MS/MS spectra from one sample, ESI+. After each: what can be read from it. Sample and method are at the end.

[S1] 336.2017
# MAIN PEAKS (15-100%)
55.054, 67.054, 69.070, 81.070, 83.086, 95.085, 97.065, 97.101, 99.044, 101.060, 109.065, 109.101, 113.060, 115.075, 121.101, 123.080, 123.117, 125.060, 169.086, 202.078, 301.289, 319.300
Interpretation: Likely formula C15H26O7 ([M+NH4]+, ion C15H30NO7+). (p = 0.80). Retention 782 s.
Assigned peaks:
  m/z 55.054 C4H7+
  m/z 67.054 C5H7+
  m/z 69.070 C5H9+
  m/z 81.070 C6H9+
  m/z 83.086 C6H11+
  m/z 95.085 C7H11+
  m/z 97.065 C6H9O+
  m/z 97.101 C7H13+
  m/z 99.044 C5H7O2+
  m/z 101.060 C5H9O2+
  m/z 109.065 C7H9O+
  m/z 109.101 C8H13+
  m/z 113.060 C6H9O2+
  m/z 115.075 C6H11O2+
  m/z 125.060 C7H9O2+
  m/z 169.086 C9H13O3+ (loss of C6H17NO4)

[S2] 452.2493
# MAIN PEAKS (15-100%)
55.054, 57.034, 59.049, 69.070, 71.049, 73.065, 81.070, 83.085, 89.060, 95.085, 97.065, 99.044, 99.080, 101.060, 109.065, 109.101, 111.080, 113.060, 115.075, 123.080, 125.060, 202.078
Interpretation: Ion formula probably C20H38NO10+. Another ion of the same compound would help confirm this. (p = 0.67). Retention 783 s.
Assigned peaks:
  m/z 55.054 C4H7+
  m/z 57.034 C3H5O+
  m/z 59.049 C3H7O+
  m/z 69.070 C5H9+
  m/z 71.049 C4H7O+
  m/z 73.065 C4H9O+
  m/z 81.070 C6H9+
  m/z 83.085 C6H11+
  m/z 89.060 C4H9O2+
  m/z 95.085 C7H11+
  m/z 97.065 C6H9O+
  m/z 99.044 C5H7O2+
  m/z 99.080 C6H11O+
  m/z 101.060 C5H9O2+
  m/z 109.065 C7H9O+
  m/z 109.101 C8H13+
  m/z 111.080 C7H11O+
  m/z 113.060 C6H9O2+
  m/z 115.075 C6H11O2+
  m/z 125.060 C7H9O2+

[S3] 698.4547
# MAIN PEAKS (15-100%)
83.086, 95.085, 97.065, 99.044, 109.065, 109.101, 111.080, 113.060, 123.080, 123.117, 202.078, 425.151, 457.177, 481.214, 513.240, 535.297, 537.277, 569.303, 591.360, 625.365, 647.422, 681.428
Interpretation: Losses from the precursor: NH3 to 681.428. Small ions: 113.060 C6H9O2+, 111.080 C7H11O+, 109.101 C8H13+, 109.065 C7H9O+, 99.044 C5H7O2+, 97.065 C6H9O+, 95.085 C7H11+, 83.086 C6H11+. Retention 786 s.

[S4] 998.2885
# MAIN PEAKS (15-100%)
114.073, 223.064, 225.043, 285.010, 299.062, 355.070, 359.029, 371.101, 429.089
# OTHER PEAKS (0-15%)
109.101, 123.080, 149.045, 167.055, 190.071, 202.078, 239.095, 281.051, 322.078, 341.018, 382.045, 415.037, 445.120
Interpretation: Small ions: 109.101 C8H13+. Retention 786 s.

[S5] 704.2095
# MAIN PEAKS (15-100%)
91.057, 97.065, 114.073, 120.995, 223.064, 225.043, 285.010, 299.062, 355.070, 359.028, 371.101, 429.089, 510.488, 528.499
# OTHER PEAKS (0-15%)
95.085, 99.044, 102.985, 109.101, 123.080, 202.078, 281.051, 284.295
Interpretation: Small ions: 109.101 C8H13+, 99.044 C5H7O2+, 97.065 C6H9O+, 95.085 C7H11+. Retention 790 s.

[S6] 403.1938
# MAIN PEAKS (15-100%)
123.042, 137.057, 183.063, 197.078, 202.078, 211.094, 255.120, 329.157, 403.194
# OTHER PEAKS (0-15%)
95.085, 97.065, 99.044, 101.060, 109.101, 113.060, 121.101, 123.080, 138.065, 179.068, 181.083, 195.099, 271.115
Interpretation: Ion formula probably C17H32NaO9+. (p = 0.64). Retention 792 s.
Assigned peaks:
  m/z 95.085 C7H11+
  m/z 97.065 C6H9O+
  m/z 99.044 C5H7O2+
  m/z 101.060 C5H9O2+
  m/z 109.101 C8H13+
  m/z 113.060 C6H9O2+
  m/z 123.042 C5H8NaO2+
  m/z 137.057 C6H10NaO2+
  m/z 179.068 C8H12NaO3+
  m/z 181.083 C8H14NaO3+
  m/z 183.063 C7H12NaO4+
  m/z 195.099 C9H16NaO3+
  m/z 197.078 C8H14NaO4+
  m/z 211.094 C9H16NaO4+ (loss of C8H16O5)
  m/z 255.120 C11H20NaO5+ (loss of C6H12O4)
  m/z 271.115 C11H20NaO6+ (loss of C6H12O3)
  m/z 329.157 C14H26NaO7+ (loss of C3H6O2)
  m/z 403.194 C17H32NaO9+ (precursor)

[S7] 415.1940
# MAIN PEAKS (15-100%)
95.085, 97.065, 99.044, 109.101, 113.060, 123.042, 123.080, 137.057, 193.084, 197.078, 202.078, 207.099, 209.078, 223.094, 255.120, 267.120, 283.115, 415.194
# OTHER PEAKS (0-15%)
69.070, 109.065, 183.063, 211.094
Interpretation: Likely formula C18H32O9 ([M+Na]+, ion C18H32NaO9+). (p = 0.78). Retention 792 s.
Assigned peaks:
  m/z 69.070 C5H9+
  m/z 95.085 C7H11+
  m/z 97.065 C6H9O+
  m/z 99.044 C5H7O2+
  m/z 109.065 C7H9O+
  m/z 109.101 C8H13+
  m/z 113.060 C6H9O2+
  m/z 123.042 C5H8NaO2+
  m/z 137.057 C6H10NaO2+
  m/z 183.063 C7H12NaO4+
  m/z 193.084 C9H14NaO3+
  m/z 197.078 C8H14NaO4+
  m/z 207.099 C10H16NaO3+
  m/z 209.078 C9H14NaO4+
  m/z 211.094 C9H16NaO4+
  m/z 223.094 C10H16NaO4+ (loss of C8H16O5)
  m/z 255.120 C11H20NaO5+ (loss of C7H12O4)
  m/z 267.120 C12H20NaO5+ (loss of C6H12O4)
  m/z 283.115 C12H20NaO6+ (loss of C6H12O3)
  m/z 415.194 C18H32NaO9+ (precursor)

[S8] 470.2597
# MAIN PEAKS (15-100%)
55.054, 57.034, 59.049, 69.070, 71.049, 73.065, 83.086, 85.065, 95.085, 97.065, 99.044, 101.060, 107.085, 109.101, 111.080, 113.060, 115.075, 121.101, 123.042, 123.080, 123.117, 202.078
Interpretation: Likely formula C20H36O11 ([M+NH4]+, ion C20H40NO11+). (p = 0.87). Retention 796 s.
Assigned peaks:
  m/z 55.054 C4H7+
  m/z 57.034 C3H5O+
  m/z 59.049 C3H7O+
  m/z 69.070 C5H9+
  m/z 71.049 C4H7O+
  m/z 73.065 C4H9O+
  m/z 83.086 C6H11+
  m/z 85.065 C5H9O+
  m/z 95.085 C7H11+
  m/z 97.065 C6H9O+
  m/z 99.044 C5H7O2+
  m/z 101.060 C5H9O2+
  m/z 107.085 C8H11+
  m/z 109.101 C8H13+
  m/z 111.080 C7H11O+
  m/z 113.060 C6H9O2+
  m/z 115.075 C6H11O2+

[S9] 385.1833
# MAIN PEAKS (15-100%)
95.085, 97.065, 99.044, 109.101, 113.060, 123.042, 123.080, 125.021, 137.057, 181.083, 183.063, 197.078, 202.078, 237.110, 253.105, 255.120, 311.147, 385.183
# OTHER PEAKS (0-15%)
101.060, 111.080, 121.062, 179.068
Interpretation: Ion formula probably C17H30NaO8+. (p = 0.62). Retention 797 s.
Assigned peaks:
  m/z 95.085 C7H11+
  m/z 97.065 C6H9O+
  m/z 99.044 C5H7O2+
  m/z 101.060 C5H9O2+
  m/z 109.101 C8H13+
  m/z 111.080 C7H11O+
  m/z 113.060 C6H9O2+
  m/z 121.062 C6H10NaO+
  m/z 123.042 C5H8NaO2+
  m/z 125.021 C4H6NaO3+
  m/z 137.057 C6H10NaO2+
  m/z 179.068 C8H12NaO3+
  m/z 181.083 C8H14NaO3+
  m/z 183.063 C7H12NaO4+
  m/z 197.078 C8H14NaO4+ (loss of C9H16O4)
  m/z 237.110 C11H18NaO4+ (loss of C6H12O4)
  m/z 253.105 C11H18NaO5+ (loss of C6H12O3)
  m/z 255.120 C11H20NaO5+ (loss of C6H10O3)
  m/z 311.147 C14H24NaO6+ (loss of C3H6O2)
  m/z 385.183 C17H30NaO8+ (precursor)

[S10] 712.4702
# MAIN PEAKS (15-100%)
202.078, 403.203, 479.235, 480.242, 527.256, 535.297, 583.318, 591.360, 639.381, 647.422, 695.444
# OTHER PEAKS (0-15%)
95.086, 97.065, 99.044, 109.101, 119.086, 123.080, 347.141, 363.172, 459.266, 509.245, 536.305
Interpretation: Losses from the precursor: NH3 to 695.444. Small ions: 119.086 C9H11+, 109.101 C8H13+, 99.044 C5H7O2+, 97.065 C6H9O+, 95.086 C7H11+. Retention 798 s.

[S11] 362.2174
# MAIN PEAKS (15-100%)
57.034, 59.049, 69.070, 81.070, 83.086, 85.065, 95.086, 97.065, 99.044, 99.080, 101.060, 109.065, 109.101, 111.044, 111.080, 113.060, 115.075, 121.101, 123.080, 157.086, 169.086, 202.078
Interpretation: Likely formula C17H28O7 ([M+NH4]+, ion C17H32NO7+). (p = 0.86). Retention 803 s.
Assigned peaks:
  m/z 57.034 C3H5O+
  m/z 59.049 C3H7O+
  m/z 69.070 C5H9+
  m/z 81.070 C6H9+
  m/z 83.086 C6H11+
  m/z 85.065 C5H9O+
  m/z 95.086 C7H11+
  m/z 97.065 C6H9O+
  m/z 99.044 C5H7O2+
  m/z 99.080 C6H11O+
  m/z 101.060 C5H9O2+
  m/z 109.065 C7H9O+
  m/z 109.101 C8H13+
  m/z 111.044 C6H7O2+
  m/z 111.080 C7H11O+
  m/z 113.060 C6H9O2+
  m/z 115.075 C6H11O2+
  m/z 157.086 C8H13O3+
  m/z 169.086 C9H13O3+ (loss of C8H19NO4)

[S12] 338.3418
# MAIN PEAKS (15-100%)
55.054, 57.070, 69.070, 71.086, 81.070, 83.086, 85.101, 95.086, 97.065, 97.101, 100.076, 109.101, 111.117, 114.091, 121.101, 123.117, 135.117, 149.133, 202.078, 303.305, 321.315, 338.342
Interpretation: Likely formula C22H43NO ([M+H]+, ion C22H44NO+). Class: Fatty Acyls. (p = 0.95). Retention 807 s.
Assigned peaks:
  m/z 55.054 C4H7+
  m/z 57.070 C4H9+
  m/z 69.070 C5H9+
  m/z 71.086 C5H11+
  m/z 81.070 C6H9+
  m/z 83.086 C6H11+
  m/z 85.101 C6H13+
  m/z 95.086 C7H11+
  m/z 97.065 C6H9O+
  m/z 97.101 C7H13+
  m/z 100.076 C5H10NO+
  m/z 109.101 C8H13+
  m/z 111.117 C8H15+
  m/z 114.091 C6H12NO+
  m/z 135.117 C10H15+
  m/z 149.133 C11H17+ (loss of C11H27NO)
  m/z 303.305 C22H39+ (loss of H2O + NH3)
  m/z 321.315 C22H41O+ (loss of NH3)
  m/z 338.342 C22H44NO+ (precursor)

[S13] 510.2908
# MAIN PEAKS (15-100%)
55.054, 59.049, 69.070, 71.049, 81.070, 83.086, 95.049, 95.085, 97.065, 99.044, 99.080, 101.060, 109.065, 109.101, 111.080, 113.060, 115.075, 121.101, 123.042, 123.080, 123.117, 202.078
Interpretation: Small ions: 115.075 C6H11O2+, 113.060 C6H9O2+, 111.080 C7H11O+, 109.101 C8H13+, 109.065 C7H9O+, 101.060 C5H9O2+, 99.080 C6H11O+, 99.044 C5H7O2+, 97.065 C6H9O+, 95.085 C7H11+, 95.049 C6H7O+, 83.086 C6H11+, 81.070 C6H9+, 71.049 C4H7O+, 69.070 C5H9+, 59.049 C3H7O+, 55.054 C4H7+. Retention 808 s.

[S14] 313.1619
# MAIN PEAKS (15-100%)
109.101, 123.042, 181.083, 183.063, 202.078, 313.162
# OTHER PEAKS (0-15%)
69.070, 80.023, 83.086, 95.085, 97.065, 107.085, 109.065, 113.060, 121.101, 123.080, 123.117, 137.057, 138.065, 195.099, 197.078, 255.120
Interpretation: Likely formula C14H26O6 ([M+Na]+, ion C14H26NaO6+). (p = 0.80). Retention 809 s.
Assigned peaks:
  m/z 69.070 C5H9+
  m/z 83.086 C6H11+
  m/z 95.085 C7H11+
  m/z 97.065 C6H9O+
  m/z 107.085 C8H11+
  m/z 109.065 C7H9O+
  m/z 109.101 C8H13+
  m/z 113.060 C6H9O2+
  m/z 123.042 C5H8NaO2+ (loss of C9H18O4)
  m/z 137.057 C6H10NaO2+ (loss of C8H16O4)
  m/z 181.083 C8H14NaO3+ (loss of C6H12O3)
  m/z 183.063 C7H12NaO4+ (loss of C7H14O2)
  m/z 195.099 C9H16NaO3+ (loss of C5H10O3)
  m/z 197.078 C8H14NaO4+ (loss of C6H12O2)
  m/z 255.120 C11H20NaO5+ (loss of C3H6O)
  m/z 313.162 C14H26NaO6+ (precursor)

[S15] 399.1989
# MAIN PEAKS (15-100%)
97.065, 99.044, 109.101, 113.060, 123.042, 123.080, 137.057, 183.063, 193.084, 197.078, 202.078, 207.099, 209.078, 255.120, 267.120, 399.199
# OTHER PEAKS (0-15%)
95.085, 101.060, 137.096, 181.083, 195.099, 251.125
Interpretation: Likely formula C18H32O8 ([M+Na]+, ion C18H32NaO8+). (p = 0.88). Retention 809 s.
Assigned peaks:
  m/z 95.085 C7H11+
  m/z 97.065 C6H9O+
  m/z 99.044 C5H7O2+
  m/z 101.060 C5H9O2+
  m/z 109.101 C8H13+
  m/z 113.060 C6H9O2+
  m/z 123.042 C5H8NaO2+
  m/z 137.057 C6H10NaO2+
  m/z 181.083 C8H14NaO3+
  m/z 183.063 C7H12NaO4+
  m/z 193.084 C9H14NaO3+
  m/z 195.099 C9H16NaO3+
  m/z 197.078 C8H14NaO4+
  m/z 207.099 C10H16NaO3+ (loss of C8H16O5)
  m/z 209.078 C9H14NaO4+ (loss of C9H18O4)
  m/z 251.125 C12H20NaO4+ (loss of C6H12O4)
  m/z 255.120 C11H20NaO5+ (loss of C7H12O3)
  m/z 267.120 C12H20NaO5+ (loss of C6H12O3)
  m/z 399.199 C18H32NaO8+ (precursor)

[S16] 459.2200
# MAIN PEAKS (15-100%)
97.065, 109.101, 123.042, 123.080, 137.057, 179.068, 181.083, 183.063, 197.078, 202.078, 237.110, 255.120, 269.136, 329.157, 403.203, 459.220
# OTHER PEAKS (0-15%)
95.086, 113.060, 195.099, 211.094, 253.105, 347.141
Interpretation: Likely formula C20H36O10 ([M+Na]+, ion C20H36NaO10+). (p = 0.76). Retention 810 s.
Assigned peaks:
  m/z 95.086 C7H11+
  m/z 97.065 C6H9O+
  m/z 109.101 C8H13+
  m/z 113.060 C6H9O2+
  m/z 123.042 C5H8NaO2+
  m/z 137.057 C6H10NaO2+
  m/z 179.068 C8H12NaO3+
  m/z 181.083 C8H14NaO3+
  m/z 183.063 C7H12NaO4+
  m/z 195.099 C9H16NaO3+
  m/z 197.078 C8H14NaO4+
  m/z 211.094 C9H16NaO4+
  m/z 237.110 C11H18NaO4+
  m/z 253.105 C11H18NaO5+
  m/z 255.120 C11H20NaO5+
  m/z 269.136 C12H22NaO5+ (loss of C8H14O5)
  m/z 329.157 C14H26NaO7+ (loss of C6H10O3)
  m/z 459.220 C20H36NaO10+ (precursor)

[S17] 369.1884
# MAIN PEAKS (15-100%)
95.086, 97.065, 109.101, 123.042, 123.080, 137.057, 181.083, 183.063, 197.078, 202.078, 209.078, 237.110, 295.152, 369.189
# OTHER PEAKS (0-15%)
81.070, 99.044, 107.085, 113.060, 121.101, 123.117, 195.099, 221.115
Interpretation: Likely formula C17H30O7 ([M+Na]+, ion C17H30NaO7+). (p = 0.80). Retention 811 s.
Assigned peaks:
  m/z 81.070 C6H9+
  m/z 95.086 C7H11+
  m/z 97.065 C6H9O+
  m/z 99.044 C5H7O2+
  m/z 107.085 C8H11+
  m/z 109.101 C8H13+
  m/z 113.060 C6H9O2+
  m/z 123.042 C5H8NaO2+
  m/z 137.057 C6H10NaO2+
  m/z 181.083 C8H14NaO3+ (loss of C9H16O4)
  m/z 183.063 C7H12NaO4+ (loss of C10H18O3)
  m/z 195.099 C9H16NaO3+ (loss of C8H14O4)
  m/z 197.078 C8H14NaO4+ (loss of C9H16O3)
  m/z 209.078 C9H14NaO4+ (loss of C8H16O3)
  m/z 221.115 C11H18NaO3+ (loss of C6H12O4)
  m/z 237.110 C11H18NaO4+ (loss of C6H12O3)
  m/z 295.152 C14H24NaO5+ (loss of C3H6O2)
  m/z 369.189 C17H30NaO7+ (precursor)

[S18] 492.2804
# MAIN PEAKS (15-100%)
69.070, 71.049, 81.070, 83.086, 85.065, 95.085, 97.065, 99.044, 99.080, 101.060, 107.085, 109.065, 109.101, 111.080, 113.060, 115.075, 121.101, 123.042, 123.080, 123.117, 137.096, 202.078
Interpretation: Small ions: 115.075 C6H11O2+, 113.060 C6H9O2+, 111.080 C7H11O+, 109.101 C8H13+, 109.065 C7H9O+, 107.085 C8H11+, 101.060 C5H9O2+, 99.080 C6H11O+, 99.044 C5H7O2+, 97.065 C6H9O+, 95.085 C7H11+, 85.065 C5H9O+, 83.086 C6H11+, 81.070 C6H9+, 71.049 C4H7O+, 69.070 C5H9+. Retention 812 s.

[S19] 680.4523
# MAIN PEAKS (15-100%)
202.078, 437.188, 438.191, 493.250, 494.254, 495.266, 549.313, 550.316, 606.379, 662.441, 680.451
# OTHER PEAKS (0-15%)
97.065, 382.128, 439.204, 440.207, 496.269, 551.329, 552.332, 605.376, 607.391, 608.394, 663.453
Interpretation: Ion formula probably C41H62NO7+. (p = 0.52). Retention 812 s.
Assigned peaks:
  m/z 97.065 C6H9O+
  m/z 382.128 C21H20NO6+
  m/z 438.191 C25H28NO6+
  m/z 440.207 C25H30NO6+
  m/z 494.254 C29H36NO6+ (loss of C12H26O)
  m/z 496.269 C29H38NO6+ (loss of C12H24O)
  m/z 550.316 C33H44NO6+ (loss of C8H18O)
  m/z 552.332 C33H46NO6+ (loss of C8H16O)
  m/z 606.379 C37H52NO6+ (loss of C4H10O)
  m/z 608.394 C37H54NO6+ (loss of C4H8O)
  m/z 662.441 C41H60NO6+ (loss of H2O)
  m/z 680.451 C41H62NO7+ (precursor)

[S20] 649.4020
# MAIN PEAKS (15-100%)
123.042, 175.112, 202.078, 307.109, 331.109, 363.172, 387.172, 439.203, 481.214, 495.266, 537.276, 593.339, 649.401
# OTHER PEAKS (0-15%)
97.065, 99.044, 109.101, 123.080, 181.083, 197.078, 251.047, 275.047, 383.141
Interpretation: Ion formula probably C40H58O5P+. (p = 0.59). Retention 818 s.
Assigned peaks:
  m/z 97.065 C6H9O+
  m/z 99.044 C5H7O2+
  m/z 109.101 C8H13+
  m/z 175.112 C12H15O+
  m/z 251.047 C12H12O4P+
  m/z 275.047 C14H12O4P+
  m/z 307.109 C16H20O4P+
  m/z 331.109 C18H20O4P+
  m/z 363.172 C20H28O4P+
  m/z 383.141 C22H24O4P+
  m/z 387.172 C22H28O4P+
  m/z 439.203 C26H32O4P+
  m/z 481.214 C28H34O5P+ (loss of C12H24)
  m/z 495.266 C30H40O4P+ (loss of C10H18O)
  m/z 537.276 C32H42O5P+ (loss of C8H16)
  m/z 593.339 C36H50O5P+ (loss of C4H8)
  m/z 649.401 C40H58O5P+ (precursor)

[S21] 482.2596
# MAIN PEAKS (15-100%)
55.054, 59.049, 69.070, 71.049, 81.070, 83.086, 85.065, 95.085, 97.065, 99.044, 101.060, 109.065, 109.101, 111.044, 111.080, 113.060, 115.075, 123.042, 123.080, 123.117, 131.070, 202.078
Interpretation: Small ions: 131.070 C6H11O3+, 115.075 C6H11O2+, 113.060 C6H9O2+, 111.080 C7H11O+, 111.044 C6H7O2+, 109.101 C8H13+, 109.065 C7H9O+, 101.060 C5H9O2+, 99.044 C5H7O2+, 97.065 C6H9O+, 95.085 C7H11+, 85.065 C5H9O+, 83.086 C6H11+, 81.070 C6H9+, 71.049 C4H7O+, 69.070 C5H9+, 59.049 C3H7O+, 55.054 C4H7+. Retention 818 s.

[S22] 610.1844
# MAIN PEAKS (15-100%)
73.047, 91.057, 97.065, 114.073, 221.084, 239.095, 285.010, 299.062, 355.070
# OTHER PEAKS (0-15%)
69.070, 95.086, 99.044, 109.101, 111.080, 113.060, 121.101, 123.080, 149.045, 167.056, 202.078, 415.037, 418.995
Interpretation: Small ions: 113.060 C6H9O2+, 111.080 C7H11O+, 109.101 C8H13+, 99.044 C5H7O2+, 97.065 C6H9O+, 95.086 C7H11+, 69.070 C5H9+. Retention 820 s.

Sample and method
Instrument: Orbitrap Exploris 120
Run type: blank
Method: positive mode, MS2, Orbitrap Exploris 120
Project: DOM Interlab LCMS Study - Lab 19
